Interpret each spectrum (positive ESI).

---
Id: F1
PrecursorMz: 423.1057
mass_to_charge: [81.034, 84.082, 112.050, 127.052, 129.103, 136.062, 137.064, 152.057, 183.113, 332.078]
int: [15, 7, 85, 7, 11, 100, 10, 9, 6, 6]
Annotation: Fragments with one fitting formula: 129.103 C6H13N2O+, 81.034 C5H5O+. Eluted at 3.3 min.

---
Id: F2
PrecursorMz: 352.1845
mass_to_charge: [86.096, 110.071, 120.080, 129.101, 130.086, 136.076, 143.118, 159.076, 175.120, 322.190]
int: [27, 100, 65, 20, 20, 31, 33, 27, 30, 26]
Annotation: Fragments with one fitting formula: 136.076 C8H10NO+, 120.080 C8H10N+, 86.096 C5H12N+. Eluted at 3.5 min.

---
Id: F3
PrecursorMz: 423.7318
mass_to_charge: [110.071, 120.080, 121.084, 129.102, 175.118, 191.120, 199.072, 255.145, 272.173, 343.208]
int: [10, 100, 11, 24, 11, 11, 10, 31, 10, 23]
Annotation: Fragments with one fitting formula: 120.080 C8H10N+. Eluted at 3.4 min.

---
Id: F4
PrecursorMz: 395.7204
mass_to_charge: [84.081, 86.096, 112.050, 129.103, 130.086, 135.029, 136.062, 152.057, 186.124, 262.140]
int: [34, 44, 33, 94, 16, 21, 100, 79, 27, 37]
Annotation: Fragments with one fitting formula: 112.050 C4H6N3O+, 86.096 C5H12N+, 84.081 C5H10N+. Eluted at 3.2 min.

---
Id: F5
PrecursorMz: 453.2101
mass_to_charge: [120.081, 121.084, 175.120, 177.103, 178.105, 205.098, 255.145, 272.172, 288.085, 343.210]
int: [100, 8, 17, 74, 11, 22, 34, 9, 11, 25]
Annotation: Fragments with one fitting formula: 120.081 C8H10N+. Eluted at 3.5 min.

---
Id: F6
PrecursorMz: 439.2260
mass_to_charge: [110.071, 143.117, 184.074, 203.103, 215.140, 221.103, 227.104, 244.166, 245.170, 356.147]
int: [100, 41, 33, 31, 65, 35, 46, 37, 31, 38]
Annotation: Fragments with one fitting formula: 110.071 C5H8N3+. Eluted at 3.5 min.

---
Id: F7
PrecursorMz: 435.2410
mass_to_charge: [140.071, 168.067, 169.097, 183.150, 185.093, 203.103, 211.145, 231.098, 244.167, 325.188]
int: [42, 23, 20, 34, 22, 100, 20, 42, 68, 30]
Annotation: Probably not a sample metabolite as such: magnesium adduct ion, MgC15H38N3O8Na+. Eluted at 3.4 min.

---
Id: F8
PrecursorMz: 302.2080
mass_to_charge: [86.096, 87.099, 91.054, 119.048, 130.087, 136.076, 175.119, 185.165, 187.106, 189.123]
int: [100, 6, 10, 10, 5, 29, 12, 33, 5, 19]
annotation: ["C5H12N+", null, "C7H7+", null, "C6H12NO2+ (C8H16N2O2 lost)", "C8H10NO+ (C6H18N2O3 lost)", null, "C10H21N2O+ (C4H7NO3 lost)", null, "C8H17N2O3+ (C6H11NO lost)"]
Annotation: C14H28N3O4+; most likely C14H27N3O4 as [M+H]+. No structure assigned. This scan alone may not settle the call. Eluted at 3.6 min.
Possible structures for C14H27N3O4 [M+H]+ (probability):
  10% Ala-Leu-Val, CC(C)CC(NC(=O)C(C)N)C(=O)NC(C(=O)O)C(C)C
  9% Ala-Ile-Val, CCC(C)C(NC(=O)C(C)N)C(=O)NC(C(=O)O)C(C)C
  81% something else

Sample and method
Species: Kyphosus hawaiiensis
MS platform: maXis
Preparation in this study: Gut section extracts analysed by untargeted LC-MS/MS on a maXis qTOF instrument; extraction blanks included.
Material: pyloric caeca
Treatment: Sargassum diet
Setting: farmed
Project: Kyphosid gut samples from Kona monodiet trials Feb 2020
Tags: fish, seaweed, digestion, metabolomics
MassIVE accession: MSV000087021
